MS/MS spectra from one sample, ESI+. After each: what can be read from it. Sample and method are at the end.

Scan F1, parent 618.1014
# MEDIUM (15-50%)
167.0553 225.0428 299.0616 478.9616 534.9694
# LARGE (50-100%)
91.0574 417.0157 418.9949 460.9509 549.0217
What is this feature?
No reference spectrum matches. No confident formula. Observed at 626 s.

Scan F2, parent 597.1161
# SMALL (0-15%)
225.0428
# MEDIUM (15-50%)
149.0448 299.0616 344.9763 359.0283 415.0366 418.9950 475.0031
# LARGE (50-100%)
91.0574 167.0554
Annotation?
Likely siloxane background ion. Observed at 635 s.

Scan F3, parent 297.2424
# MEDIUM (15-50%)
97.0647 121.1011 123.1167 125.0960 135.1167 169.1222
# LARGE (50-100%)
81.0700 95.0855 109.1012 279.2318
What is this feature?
Composition C18H33O3+; not identified further. This scan alone may not settle the call. Observed at 636 s.
Annotated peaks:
  279.2318 = C18H31O2+ loss of H2O
  169.1222 = C10H17O2+
  135.1167 = C10H15+
  125.0960 = C8H13O+
  123.1167 = C9H15+
  109.1012 = C8H13+
  97.0647 = C6H9O+
  95.0855 = C7H11+
  81.0700 = C6H9+

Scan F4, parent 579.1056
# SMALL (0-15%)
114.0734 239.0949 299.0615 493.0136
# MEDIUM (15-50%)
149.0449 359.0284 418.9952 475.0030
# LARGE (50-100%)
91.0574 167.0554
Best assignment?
Likely siloxane background ion. Observed at 636 s.

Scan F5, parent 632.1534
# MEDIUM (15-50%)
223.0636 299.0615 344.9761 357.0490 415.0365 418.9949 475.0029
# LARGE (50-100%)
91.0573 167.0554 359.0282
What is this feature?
Likely siloxane background ion. Observed at 639 s.

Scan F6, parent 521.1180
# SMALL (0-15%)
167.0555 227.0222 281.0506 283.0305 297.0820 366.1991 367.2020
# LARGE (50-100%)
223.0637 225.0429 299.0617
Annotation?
Likely siloxane background ion. Observed at 640 s.

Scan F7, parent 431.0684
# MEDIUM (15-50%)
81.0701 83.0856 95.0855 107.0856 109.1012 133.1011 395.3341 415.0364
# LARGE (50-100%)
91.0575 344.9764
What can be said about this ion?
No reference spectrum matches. No confident formula. Low-mass fragments fit 133.1011 C10H13+, 109.1012 C8H13+, 107.0856 C8H11+, 95.0855 C7H11+, 83.0856 C6H11+, 81.0701 C6H9+. Observed at 649 s.

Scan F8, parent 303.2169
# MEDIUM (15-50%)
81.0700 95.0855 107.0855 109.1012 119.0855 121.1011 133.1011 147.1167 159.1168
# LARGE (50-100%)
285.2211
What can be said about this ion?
Ion C16H31O5+, likely [M+H]+ of C16H30O5; structure open. Observed at 650 s.
Annotated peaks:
  159.1168 = C12H15+
  147.1167 = C11H15+
  133.1011 = C10H13+
  119.0855 = C9H11+
  109.1012 = C8H13+
  107.0855 = C8H11+
  95.0855 = C7H11+
  81.0700 = C6H9+

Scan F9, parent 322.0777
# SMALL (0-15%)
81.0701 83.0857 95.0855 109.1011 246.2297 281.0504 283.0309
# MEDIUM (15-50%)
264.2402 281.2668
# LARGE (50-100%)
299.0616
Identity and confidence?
Likely metal adduct ion. Observed at 656 s.

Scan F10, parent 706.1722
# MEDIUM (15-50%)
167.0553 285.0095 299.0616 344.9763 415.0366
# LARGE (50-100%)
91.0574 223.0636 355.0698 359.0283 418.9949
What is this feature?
Likely siloxane background ion. Observed at 657 s.

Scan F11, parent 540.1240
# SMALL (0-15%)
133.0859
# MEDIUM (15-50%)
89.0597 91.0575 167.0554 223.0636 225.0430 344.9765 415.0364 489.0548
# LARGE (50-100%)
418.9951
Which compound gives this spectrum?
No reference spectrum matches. No confident formula. Low-mass fragments fit 133.0859 C6H13O3+, 89.0597 C4H9O2+. Observed at 666 s.

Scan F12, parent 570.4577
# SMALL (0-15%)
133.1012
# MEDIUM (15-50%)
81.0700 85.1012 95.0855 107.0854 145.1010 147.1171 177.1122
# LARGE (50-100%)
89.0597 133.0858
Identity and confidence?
Best ion formula, uncertain: C29H64NO9+. Observed at 667 s.
Annotated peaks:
  177.1122 = C8H17O4+
  147.1171 = C11H15+
  145.1010 = C11H13+
  133.1012 = C10H13+
  133.0858 = C6H13O3+
  107.0854 = C8H11+
  95.0855 = C7H11+
  89.0597 = C4H9O2+
  85.1012 = C6H13+
  81.0700 = C6H9+

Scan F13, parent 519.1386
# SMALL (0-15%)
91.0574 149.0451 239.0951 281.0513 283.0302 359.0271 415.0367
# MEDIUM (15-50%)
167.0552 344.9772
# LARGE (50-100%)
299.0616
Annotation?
Likely siloxane background ion. Observed at 673 s.

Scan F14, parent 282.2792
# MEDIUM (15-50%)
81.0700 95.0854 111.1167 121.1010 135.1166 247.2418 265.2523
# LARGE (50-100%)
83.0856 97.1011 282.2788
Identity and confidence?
A weak lead: FA 18:1 amide, C18H35NO, [M+H]+. Observed at 674 s.
Annotated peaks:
  282.2788 = precursor
  265.2523 = C18H33O+ loss of NH3
  247.2418 = C18H31+ loss of H2O + NH3
  135.1166 = C10H15+
  111.1167 = C8H15+
  97.1011 = C7H13+
  95.0854 = C7H11+
  83.0856 = C6H11+
  81.0700 = C6H9+

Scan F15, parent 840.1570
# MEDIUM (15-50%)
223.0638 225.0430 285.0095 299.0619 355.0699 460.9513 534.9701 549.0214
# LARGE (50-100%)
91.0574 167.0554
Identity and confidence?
Likely siloxane background ion. Observed at 677 s.

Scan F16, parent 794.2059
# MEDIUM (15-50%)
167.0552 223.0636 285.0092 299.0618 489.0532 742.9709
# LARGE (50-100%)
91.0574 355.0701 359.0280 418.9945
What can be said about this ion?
Likely siloxane background ion. Observed at 689 s.

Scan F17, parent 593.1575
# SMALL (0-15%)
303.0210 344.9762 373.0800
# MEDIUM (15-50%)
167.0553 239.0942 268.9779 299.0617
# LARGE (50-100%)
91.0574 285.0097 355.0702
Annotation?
Likely siloxane background ion. Observed at 693 s.

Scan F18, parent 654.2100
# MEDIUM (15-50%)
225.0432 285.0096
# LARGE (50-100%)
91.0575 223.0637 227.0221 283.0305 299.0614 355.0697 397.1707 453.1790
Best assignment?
Likely siloxane background ion. Observed at 694 s.

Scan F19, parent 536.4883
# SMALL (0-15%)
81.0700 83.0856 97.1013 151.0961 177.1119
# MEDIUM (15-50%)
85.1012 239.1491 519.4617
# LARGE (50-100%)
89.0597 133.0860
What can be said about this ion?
Ion C30H66NO6+, likely [M+NH4]+ of C30H62O6; structure open. Observed at 694 s.
Candidates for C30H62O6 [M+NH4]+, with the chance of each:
  CCCCCCCCCCOCCOCCOCCOCCOCCOCCCCCCCCCC (0.25)
  CCCCCCCCCCCCCCCCCCCCOCCOCCOCCOCCOCCO (in silico) (0.10)
  something else (0.65)
Annotated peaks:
  519.4617 = C30H63O6+ loss of NH3
  239.1491 = C10H23O6+
  151.0961 = C6H15O4+
  97.1013 = C7H13+
  85.1012 = C6H13+
  83.0856 = C6H11+
  81.0700 = C6H9+

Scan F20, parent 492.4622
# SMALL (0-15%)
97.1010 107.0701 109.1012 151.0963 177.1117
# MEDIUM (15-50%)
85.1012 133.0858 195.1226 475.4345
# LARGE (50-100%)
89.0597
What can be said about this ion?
Tentatively 2-[2-[2-(2-icosoxyethoxy)ethoxy]ethoxy]ethanol, CCCCCCCCCCCCCCCCCCCCOCCOCCOCCOCCO or a related isomer (C28H58O5, [M+NH4]+). Observed at 695 s.
Candidates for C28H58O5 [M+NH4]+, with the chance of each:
  2-[2-[2-(2-icosoxyethoxy)ethoxy]ethoxy]ethanol, CCCCCCCCCCCCCCCCCCCCOCCOCCOCCOCCO (0.35)
  something else (0.65)
Annotated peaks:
  475.4345 = C28H59O5+ loss of NH3
  195.1226 = C8H19O5+
  151.0963 = C6H15O4+
  109.1012 = C8H13+
  107.0701 = C4H11O3+
  97.1010 = C7H13+
  85.1012 = C6H13+

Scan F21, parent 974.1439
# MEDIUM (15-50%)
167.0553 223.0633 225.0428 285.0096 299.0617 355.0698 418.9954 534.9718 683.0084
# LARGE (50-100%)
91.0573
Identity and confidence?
Likely siloxane background ion. Observed at 696 s.

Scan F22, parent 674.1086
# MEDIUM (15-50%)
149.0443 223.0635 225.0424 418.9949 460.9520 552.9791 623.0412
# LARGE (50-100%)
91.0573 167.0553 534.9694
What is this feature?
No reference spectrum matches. No confident formula. Low-mass fragments fit 149.0443 C5H9O5+. Observed at 698 s.

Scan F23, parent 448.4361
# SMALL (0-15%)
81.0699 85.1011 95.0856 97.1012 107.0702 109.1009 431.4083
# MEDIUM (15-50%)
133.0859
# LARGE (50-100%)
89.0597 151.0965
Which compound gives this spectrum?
Ion C26H58NO4+, likely [M+NH4]+ of C26H54O4; structure open. Observed at 701 s.
Candidates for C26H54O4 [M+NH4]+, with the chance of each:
  2-[2-(2-icosoxyethoxy)ethoxy]ethanol, CCCCCCCCCCCCCCCCCCCCOCCOCCOCCO (0.30)
  1-[2-[2-(2-decoxyethoxy)ethoxy]ethoxy]decane, CCCCCCCCCCOCCOCCOCCOCCCCCCCCCC (0.30)
  CC(C)CCCC(C)CCCC(C)CCCC(C)CCOCCOCCOCCO (0.05)
  CC(C)CCCC(C)CCOCCOCCOCCOCCC(C)CCCC(C)C (0.04)
  something else (0.31)
Annotated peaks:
  431.4083 = C26H55O4+ loss of NH3
  151.0965 = C6H15O4+
  109.1009 = C8H13+
  107.0702 = C4H11O3+
  97.1012 = C7H13+
  95.0856 = C7H11+
  85.1011 = C6H13+
  81.0699 = C6H9+

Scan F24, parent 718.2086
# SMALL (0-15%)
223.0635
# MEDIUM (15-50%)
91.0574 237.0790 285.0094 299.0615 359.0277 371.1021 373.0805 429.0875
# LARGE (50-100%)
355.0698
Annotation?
Likely siloxane background ion. Observed at 703 s.

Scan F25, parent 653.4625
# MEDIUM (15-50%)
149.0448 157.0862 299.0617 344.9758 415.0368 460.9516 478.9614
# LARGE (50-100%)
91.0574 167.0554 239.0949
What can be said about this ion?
Composition C37H65O9+; not identified further. This scan alone may not settle the call. Some main peaks are unassigned, so the spectrum may be mixed. Observed at 704 s.

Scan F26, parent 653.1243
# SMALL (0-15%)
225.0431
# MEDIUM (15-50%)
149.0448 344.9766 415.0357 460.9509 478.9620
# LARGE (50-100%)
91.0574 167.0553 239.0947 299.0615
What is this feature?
Likely siloxane background ion. Observed at 706 s.

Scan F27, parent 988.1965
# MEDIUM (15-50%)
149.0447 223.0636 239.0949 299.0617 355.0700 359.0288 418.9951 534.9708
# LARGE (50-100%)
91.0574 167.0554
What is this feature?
Likely siloxane background ion. Observed at 713 s.

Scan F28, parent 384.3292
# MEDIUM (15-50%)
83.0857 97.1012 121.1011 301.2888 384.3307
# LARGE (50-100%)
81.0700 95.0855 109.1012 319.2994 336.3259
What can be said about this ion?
Ion C23H46NOS+, likely [M+H]+ of C23H45NOS; structure open. Observed at 718 s.
Annotated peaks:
  384.3307 = precursor
  336.3259 = C22H42NO+ loss of CH4S
  319.2994 = C22H39O+ loss of CH7NS
  301.2888 = C22H37+ loss of CH9NOS
  109.1012 = C8H13+
  97.1012 = C7H13+
  95.0855 = C7H11+
  83.0857 = C6H11+
  81.0700 = C6H9+

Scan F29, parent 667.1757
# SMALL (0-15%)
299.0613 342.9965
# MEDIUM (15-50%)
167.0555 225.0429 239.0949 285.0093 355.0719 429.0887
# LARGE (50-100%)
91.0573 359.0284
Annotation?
Likely siloxane background ion. Observed at 721 s.

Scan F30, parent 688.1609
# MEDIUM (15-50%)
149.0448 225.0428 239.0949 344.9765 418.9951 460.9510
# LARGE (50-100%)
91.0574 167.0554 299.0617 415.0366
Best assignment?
Likely siloxane background ion. Observed at 721 s.

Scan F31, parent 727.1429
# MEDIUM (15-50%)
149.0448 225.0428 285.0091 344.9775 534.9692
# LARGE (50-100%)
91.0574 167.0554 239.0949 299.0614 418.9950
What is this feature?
Likely siloxane background ion. Observed at 734 s.

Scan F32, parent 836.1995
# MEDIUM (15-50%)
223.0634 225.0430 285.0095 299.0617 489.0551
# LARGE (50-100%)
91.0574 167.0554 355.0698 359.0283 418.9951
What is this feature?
Likely siloxane background ion. Observed at 743 s.

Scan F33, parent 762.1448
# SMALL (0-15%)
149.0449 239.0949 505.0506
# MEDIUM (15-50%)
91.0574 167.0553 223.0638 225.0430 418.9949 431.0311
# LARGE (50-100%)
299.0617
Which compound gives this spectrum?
Likely siloxane background ion. Observed at 743 s.

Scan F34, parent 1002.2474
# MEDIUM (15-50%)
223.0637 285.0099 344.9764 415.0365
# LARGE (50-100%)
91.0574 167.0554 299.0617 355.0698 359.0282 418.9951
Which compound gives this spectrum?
Likely siloxane background ion. Observed at 743 s.

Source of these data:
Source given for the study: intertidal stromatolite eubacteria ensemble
Instrument: Q Exactive
Run details: setting: stromatolite barrage pool; site: S6; method: C18 reverse phase, positive ESI, Q Exactive; material: pool water (dissolved organic matter)
Study: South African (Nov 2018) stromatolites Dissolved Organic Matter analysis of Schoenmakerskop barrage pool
